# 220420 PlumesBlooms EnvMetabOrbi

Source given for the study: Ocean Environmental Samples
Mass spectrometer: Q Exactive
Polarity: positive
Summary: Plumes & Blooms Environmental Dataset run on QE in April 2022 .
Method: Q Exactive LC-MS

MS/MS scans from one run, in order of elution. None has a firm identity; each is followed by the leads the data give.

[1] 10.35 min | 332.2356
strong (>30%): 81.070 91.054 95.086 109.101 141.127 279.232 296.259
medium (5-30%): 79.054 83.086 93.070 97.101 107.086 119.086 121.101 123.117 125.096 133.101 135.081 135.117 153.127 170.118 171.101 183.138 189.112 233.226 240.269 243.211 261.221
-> Mass differences fit HCl to 296.259. Low-mass fragments fit 170.118 C9H16NO2+, 153.127 C10H17O+, 141.127 C9H17O+, 135.117 C10H15+, 133.101 C10H13+, 125.096 C8H13O+, 123.117 C9H15+, 121.101 C9H13+, 119.086 C9H11+, 109.101 C8H13+, 107.086 C8H11+, 97.101 C7H13+, 95.086 C7H11+, 93.070 C7H9+, 91.054 C7H7+, 83.086 C6H11+, 81.070 C6H9+, 79.054 C6H7+. Commonly read as 91.054 (benzyl or tropylium), though other structures fit.

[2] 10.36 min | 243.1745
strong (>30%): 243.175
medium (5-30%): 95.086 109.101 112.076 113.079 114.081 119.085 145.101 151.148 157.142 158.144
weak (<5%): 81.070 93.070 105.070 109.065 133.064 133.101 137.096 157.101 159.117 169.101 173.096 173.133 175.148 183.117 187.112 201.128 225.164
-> Composition C17H23O+; not identified further. A better scan would help confirm this.

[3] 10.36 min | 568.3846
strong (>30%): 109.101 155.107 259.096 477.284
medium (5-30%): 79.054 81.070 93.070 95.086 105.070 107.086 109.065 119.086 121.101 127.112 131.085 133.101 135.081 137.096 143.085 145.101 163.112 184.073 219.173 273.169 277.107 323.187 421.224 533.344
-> Likely formula C31H50O8 ([M+NH4]+, ion C31H54NO8+).
Fragment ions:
  277.107: C15H17O5+
  273.169: C14H25O5+
  259.096: C15H15O4+
  219.173: C15H23O+
  184.073: C9H12O4+•
  163.112: C11H15O+
  155.107: C9H15O2+
  145.101: C11H13+
  143.085: C11H11+
  137.096: C9H13O+
  135.081: C9H11O+
  133.101: C10H13+
  131.085: C10H11+
  127.112: C8H15O+
  121.101: C9H13+
  119.086: C9H11+
  109.101: C8H13+
  109.065: C7H9O+
  107.086: C8H11+
  105.070: C8H9+
  95.086: C7H11+
  93.070: C7H9+
  81.070: C6H9+
  79.054: C6H7+

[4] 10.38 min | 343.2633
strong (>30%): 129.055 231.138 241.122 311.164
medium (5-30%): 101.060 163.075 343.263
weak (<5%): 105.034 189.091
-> Low-mass fragments fit 129.055 C6H9O3+, 101.060 C5H9O2+.

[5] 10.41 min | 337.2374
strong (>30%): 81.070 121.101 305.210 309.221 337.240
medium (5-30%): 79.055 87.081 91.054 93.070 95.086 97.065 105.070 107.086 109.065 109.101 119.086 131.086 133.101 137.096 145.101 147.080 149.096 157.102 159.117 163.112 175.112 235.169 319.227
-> Composition C20H33O4+; not identified further.
Fragment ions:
  337.240: C20H33O4+ precursor
  319.227: C20H31O3+ (loss of H2O)
  235.169: C15H23O2+ (loss of C5H10O2)
  175.112: C12H15O+ (loss of C8H18O3)
  163.112: C11H15O+ (loss of C9H18O3)
  159.117: C12H15+ (loss of C8H18O4)
  157.102: C12H13+ (loss of C8H20O4)
  149.096: C10H13O+ (loss of C10H20O3)
  147.080: C10H11O+ (loss of C10H22O3)
  145.101: C11H13+ (loss of C9H20O4)
  137.096: C9H13O+
  133.101: C10H13+
  131.086: C10H11+
  121.101: C9H13+
  119.086: C9H11+
  109.101: C8H13+
  109.065: C7H9O+
  107.086: C8H11+
  105.070: C8H9+
  97.065: C6H9O+
  95.086: C7H11+
  93.070: C7H9+
  91.054: C7H7+
  87.081: C5H11O+
  81.070: C6H9+
  79.055: C6H7+

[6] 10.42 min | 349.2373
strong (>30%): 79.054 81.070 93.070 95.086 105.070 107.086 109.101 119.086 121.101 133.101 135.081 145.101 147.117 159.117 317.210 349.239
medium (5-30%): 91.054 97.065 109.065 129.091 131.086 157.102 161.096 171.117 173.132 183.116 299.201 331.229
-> Likely formula C21H32O4 ([M+H]+, ion C21H33O4+).
Fragment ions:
  349.239: C21H33O4+ precursor
  299.201: C20H27O2+ (loss of CH6O2)
  183.116: C14H15+ (loss of C7H18O4)
  173.132: C13H17+ (loss of C8H16O4)
  171.117: C13H15+ (loss of C8H18O4)
  161.096: C11H13O+ (loss of C10H20O3)
  159.117: C12H15+ (loss of C9H18O4)
  157.102: C12H13+ (loss of C9H20O4)
  147.117: C11H15+
  145.101: C11H13+
  135.081: C9H11O+
  133.101: C10H13+
  131.086: C10H11+
  129.091: C7H13O2+
  121.101: C9H13+
  119.086: C9H11+
  109.101: C8H13+
  109.065: C7H9O+
  107.086: C8H11+
  105.070: C8H9+
  97.065: C6H9O+
  95.086: C7H11+
  93.070: C7H9+
  91.054: C7H7+
  81.070: C6H9+
  79.054: C6H7+

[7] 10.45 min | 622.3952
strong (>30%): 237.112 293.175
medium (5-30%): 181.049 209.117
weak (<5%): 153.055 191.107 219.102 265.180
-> Ion formula probably C34H56NO9+.
Fragment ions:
  293.175: C17H25O4+
  237.112: C13H17O4+
  219.102: C13H15O3+
  209.117: C12H17O3+
  191.107: C12H15O2+
  181.049: C9H9O4+

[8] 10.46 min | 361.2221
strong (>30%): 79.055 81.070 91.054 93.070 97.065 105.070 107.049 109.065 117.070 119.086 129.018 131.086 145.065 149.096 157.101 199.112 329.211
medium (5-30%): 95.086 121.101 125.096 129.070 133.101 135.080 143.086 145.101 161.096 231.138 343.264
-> Likely formula C18H32O7 ([M+H]+, ion C18H33O7+).
Fragment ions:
  231.138: C15H19O2+ (loss of C3H14O5)
  161.096: C11H13O+
  157.101: C12H13+
  149.096: C10H13O+
  145.101: C11H13+
  145.065: C10H9O+
  143.086: C11H11+
  135.080: C9H11O+
  133.101: C10H13+
  131.086: C10H11+
  129.070: C10H9+
  129.018: C5H5O4+
  125.096: C8H13O+
  121.101: C9H13+
  119.086: C9H11+
  117.070: C9H9+
  109.065: C7H9O+
  107.049: C7H7O+
  105.070: C8H9+
  97.065: C6H9O+
  95.086: C7H11+
  93.070: C7H9+
  91.054: C7H7+
  81.070: C6H9+
  79.055: C6H7+

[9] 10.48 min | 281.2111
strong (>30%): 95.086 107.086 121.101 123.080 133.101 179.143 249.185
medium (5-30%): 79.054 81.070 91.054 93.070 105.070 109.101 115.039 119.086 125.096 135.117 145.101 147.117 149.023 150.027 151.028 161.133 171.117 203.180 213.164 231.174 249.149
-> Composition C17H29O3+; not identified further.
Fragment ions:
  249.185: C16H25O2+ (loss of CH4O)
  231.174: C16H23O+ (loss of CH6O2)
  213.164: C16H21+ (loss of CH8O3)
  203.180: C15H23+ (loss of C2H6O3)
  179.143: C12H19O+ (loss of C5H10O2)
  161.133: C12H17+ (loss of C5H12O3)
  147.117: C11H15+ (loss of C6H14O3)
  145.101: C11H13+ (loss of C6H16O3)
  135.117: C10H15+ (loss of C7H14O3)
  133.101: C10H13+ (loss of C7H16O3)
  125.096: C8H13O+ (loss of C9H16O2)
  123.080: C8H11O+ (loss of C9H18O2)
  121.101: C9H13+ (loss of C8H16O3)
  119.086: C9H11+ (loss of C8H18O3)
  115.039: C5H7O3+ (loss of C12H22)
  109.101: C8H13+ (loss of C9H16O3)
  107.086: C8H11+ (loss of C9H18O3)
  105.070: C8H9+ (loss of C9H20O3)
  95.086: C7H11+ (loss of C10H18O3)
  93.070: C7H9+ (loss of C10H20O3)
  91.054: C7H7+ (loss of C10H22O3)
  81.070: C6H9+
  79.054: C6H7+

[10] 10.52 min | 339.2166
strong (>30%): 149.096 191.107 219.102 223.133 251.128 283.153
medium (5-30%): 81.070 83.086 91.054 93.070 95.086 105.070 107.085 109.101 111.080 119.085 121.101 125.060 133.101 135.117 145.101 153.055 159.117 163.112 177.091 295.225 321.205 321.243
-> Likely formula C19H30O5 ([M+H]+, ion C19H31O5+).
Fragment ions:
  251.128: C14H19O4+ (loss of C5H12O)
  223.133: C13H19O3+ (loss of C6H12O2)
  191.107: C12H15O2+ (loss of C7H16O3)
  177.091: C11H13O2+ (loss of C8H18O3)
  163.112: C11H15O+ (loss of C8H16O4)
  159.117: C12H15+ (loss of C7H16O5)
  153.055: C8H9O3+ (loss of C11H22O2)
  149.096: C10H13O+ (loss of C9H18O4)
  145.101: C11H13+ (loss of C8H18O5)
  135.117: C10H15+
  133.101: C10H13+
  125.060: C7H9O2+
  121.101: C9H13+
  119.085: C9H11+
  111.080: C7H11O+
  109.101: C8H13+
  107.085: C8H11+
  105.070: C8H9+
  95.086: C7H11+
  93.070: C7H9+
  91.054: C7H7+
  83.086: C6H11+
  81.070: C6H9+

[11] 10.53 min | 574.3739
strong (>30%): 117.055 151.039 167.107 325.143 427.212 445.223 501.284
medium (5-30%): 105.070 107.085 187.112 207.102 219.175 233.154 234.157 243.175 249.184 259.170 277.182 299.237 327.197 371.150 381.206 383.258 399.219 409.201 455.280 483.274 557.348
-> Ion formula probably C33H52NO7+.
Fragment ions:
  557.348: C33H49O7+ (loss of NH3)
  501.284: C29H41O7+ (loss of C4H11N)
  455.280: C28H39O5+ (loss of C5H13NO2)
  445.223: C25H33O7+ (loss of C8H19N)
  383.258: C25H35O3+ (loss of C8H17NO4)
  299.237: C21H31O+
  259.170: C17H23O2+
  249.184: C16H25O2+
  243.175: C17H23O+
  233.154: C15H21O2+
  219.175: C15H23O+
  207.102: C12H15O3+
  187.112: C13H15O+
  167.107: C10H15O2+
  151.039: C8H7O3+
  117.055: C5H9O3+
  107.085: C8H11+
  105.070: C8H9+

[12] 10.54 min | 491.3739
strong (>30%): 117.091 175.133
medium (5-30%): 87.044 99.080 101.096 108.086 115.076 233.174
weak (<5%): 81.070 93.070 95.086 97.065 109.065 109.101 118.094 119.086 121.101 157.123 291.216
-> Formula candidates: C30H51O5+, score 0.68. Assuming C30H51O5+: peaks explained: 291.216 C15H31O5+, 233.174 C12H25O4+, 175.133 C9H19O3+, 117.091 C6H13O2+, 115.076 C6H11O2+, 101.096 C6H13O+, 99.080 C6H11O+, 97.065 C6H9O+, 87.044 C4H7O2+.

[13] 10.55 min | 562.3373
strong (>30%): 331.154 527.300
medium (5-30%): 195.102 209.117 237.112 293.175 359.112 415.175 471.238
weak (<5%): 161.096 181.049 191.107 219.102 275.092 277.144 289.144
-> Likely formula C31H44O8 ([M+NH4]+, ion C31H48NO8+).
Fragment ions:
  527.300: C31H43O7+ (loss of H2O + NH3)
  331.154: C19H23O5+
  293.175: C17H25O4+
  277.144: C16H21O4+
  237.112: C13H17O4+
  209.117: C12H17O3+
  195.102: C11H15O3+
  161.096: C11H13O+

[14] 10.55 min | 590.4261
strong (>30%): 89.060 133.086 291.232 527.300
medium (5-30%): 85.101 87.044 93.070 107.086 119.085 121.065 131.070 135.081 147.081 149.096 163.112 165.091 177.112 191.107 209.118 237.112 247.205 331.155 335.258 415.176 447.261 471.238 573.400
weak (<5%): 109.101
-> [M+NH4]+ of C31H56O9; a weak lead is CCCCCCCCCc1ccc(OCCOCCOCCOCCOCCOCCOCCOCCO)cc1 or something close to it. Likely class: Phenol ethers.
Ranked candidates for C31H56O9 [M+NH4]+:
  CCCCCCCCCc1ccc(OCCOCCOCCOCCOCCOCCOCCOCCO)cc1: 30%
  CCCCCCC(C)(C)c1ccc(OCCOCCOCCOCCOCCOCCOCCOCCO)cc1: 20%
  not listed: 50%
Fragment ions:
  573.400: C31H57O9+ (loss of NH3)
  291.232: C19H31O2+
  247.205: C17H27O+
  237.112: C13H17O4+
  209.118: C12H17O3+
  191.107: C12H15O2+
  165.091: C10H13O2+
  163.112: C11H15O+
  149.096: C10H13O+
  147.081: C10H11O+
  135.081: C9H11O+
  131.070: C6H11O3+
  121.065: C8H9O+
  119.085: C9H11+
  109.101: C8H13+
  107.086: C8H11+
  93.070: C7H9+
  87.044: C4H7O2+
  85.101: C6H13+

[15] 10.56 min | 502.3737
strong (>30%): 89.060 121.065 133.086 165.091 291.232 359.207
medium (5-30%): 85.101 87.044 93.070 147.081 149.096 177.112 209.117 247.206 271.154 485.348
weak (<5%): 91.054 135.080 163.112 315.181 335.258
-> [M+NH4]+ of C27H48O7; a weak lead is CCCCCCCCCc1ccc(OCCOCCOCCOCCOCCOCCO)cc1 or something close to it.
Ranked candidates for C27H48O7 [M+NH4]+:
  CCCCCCC(C)(C)c1ccc(OCCOCCOCCOCCOCCOCCO)cc1: 21%
  CCCCCCCCCc1ccc(OCCOCCOCCOCCOCCOCCO)cc1: 14%
  not listed: 65%
Fragment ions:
  485.348: C27H49O7+ (loss of NH3)
  359.207: C18H31O7+ (loss of C9H21N)
  315.181: C16H27O6+ (loss of C11H25NO)
  271.154: C14H23O5+
  247.206: C17H27O+
  209.117: C12H17O3+
  165.091: C10H13O2+
  163.112: C11H15O+
  149.096: C10H13O+
  147.081: C10H11O+
  135.080: C9H11O+
  121.065: C8H9O+
  93.070: C7H9+
  87.044: C4H7O2+
  85.101: C6H13+

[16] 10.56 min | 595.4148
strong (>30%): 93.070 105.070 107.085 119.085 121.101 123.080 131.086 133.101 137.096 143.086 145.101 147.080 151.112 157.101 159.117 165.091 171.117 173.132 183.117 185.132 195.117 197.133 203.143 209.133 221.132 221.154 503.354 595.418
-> Formula candidates: C41H55O3+, score 0.82. If right, neutral C41H54O3, [M+H]+. Assuming C41H55O3+: assigned ions: 221.154 C14H21O2+, 221.132 C17H17+, 209.133 C16H17+, 203.143 C14H19O+, 197.133 C15H17+, 195.117 C15H15+, 185.132 C14H17+, 183.117 C14H15+, 173.132 C13H17+, 171.117 C13H15+, 165.091 C10H13O2+, 159.117 C12H15+, 157.101 C12H13+, 151.112 C10H15O+, 147.080 C10H11O+, 145.101 C11H13+, 143.086 C11H11+, 137.096 C9H13O+, 133.101 C10H13+, 131.086 C10H11+, 123.080 C8H11O+, 121.101 C9H13+, 119.085 C9H11+, 107.085 C8H11+, 105.070 C8H9+, 93.070 C7H9+. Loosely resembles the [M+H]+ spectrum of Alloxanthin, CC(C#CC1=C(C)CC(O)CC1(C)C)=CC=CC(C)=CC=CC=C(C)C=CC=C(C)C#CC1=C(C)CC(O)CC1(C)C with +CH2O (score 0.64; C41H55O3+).

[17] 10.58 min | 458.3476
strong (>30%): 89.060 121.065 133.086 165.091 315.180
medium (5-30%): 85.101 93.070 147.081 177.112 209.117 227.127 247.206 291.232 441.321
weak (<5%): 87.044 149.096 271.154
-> [M+NH4]+ of C25H44O6; a weak lead is CCCCCCCCCc1ccc(OCCOCCOCCOCCOCCO)cc1 or something close to it. Likely class: Benzene and substituted derivatives.
Ranked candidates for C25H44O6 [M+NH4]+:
  CCCCCCC(C)(C)c1ccc(OCCOCCOCCOCCOCCO)cc1: 28%
  CCCCCCCCCc1ccc(OCCOCCOCCOCCOCCO)cc1: 14%
  not listed: 58%
Fragment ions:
  441.321: C25H45O6+ (loss of NH3)
  315.180: C16H27O6+ (loss of C9H21N)
  271.154: C14H23O5+ (loss of C11H25NO)
  247.206: C17H27O+
  227.127: C12H19O4+
  209.117: C12H17O3+
  165.091: C10H13O2+
  149.096: C10H13O+
  147.081: C10H11O+
  121.065: C8H9O+
  93.070: C7H9+
  85.101: C6H13+

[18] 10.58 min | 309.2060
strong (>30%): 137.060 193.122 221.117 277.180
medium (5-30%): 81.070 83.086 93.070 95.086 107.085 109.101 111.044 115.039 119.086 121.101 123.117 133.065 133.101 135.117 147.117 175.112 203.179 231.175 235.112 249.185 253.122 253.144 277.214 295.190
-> Likely formula C18H28O4 ([M+H]+, ion C18H29O4+).
Fragment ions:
  295.190: C17H27O4+ (loss of CH2)
  277.180: C17H25O3+ (loss of CH4O)
  253.144: C14H21O4+ (loss of C4H8)
  249.185: C16H25O2+ (loss of C2H4O2)
  231.175: C16H23O+ (loss of C2H6O3)
  221.117: C13H17O3+ (loss of C5H12O)
  203.179: C15H23+ (loss of C3H6O4)
  193.122: C12H17O2+ (loss of C6H12O2)
  175.112: C12H15O+ (loss of C6H14O3)
  147.117: C11H15+ (loss of C7H14O4)
  137.060: C8H9O2+ (loss of C10H20O2)
  135.117: C10H15+ (loss of C8H14O4)
  133.101: C10H13+ (loss of C8H16O4)
  133.065: C9H9O+ (loss of C9H20O3)
  123.117: C9H15+ (loss of C9H14O4)
  121.101: C9H13+ (loss of C9H16O4)
  119.086: C9H11+ (loss of C9H18O4)
  115.039: C5H7O3+ (loss of C13H22O)
  111.044: C6H7O2+ (loss of C12H22O2)
  109.101: C8H13+
  107.085: C8H11+
  95.086: C7H11+
  93.070: C7H9+
  83.086: C6H11+
  81.070: C6H9+

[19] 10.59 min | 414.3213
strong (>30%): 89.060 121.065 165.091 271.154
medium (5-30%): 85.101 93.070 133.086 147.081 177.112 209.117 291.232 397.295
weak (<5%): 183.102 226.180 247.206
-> Likely formula C23H40O5 ([M+NH4]+, ion C23H44NO5+).
Ranked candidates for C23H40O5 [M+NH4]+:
  CCCCCCC(C)(C)c1ccc(OCCOCCOCCOCCO)cc1: 30%
  not listed: 70%
Fragment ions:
  397.295: C23H41O5+ (loss of NH3)
  271.154: C14H23O5+ (loss of C9H21N)
  209.117: C12H17O3+
  165.091: C10H13O2+
  147.081: C10H11O+
  121.065: C8H9O+
  93.070: C7H9+
  85.101: C6H13+
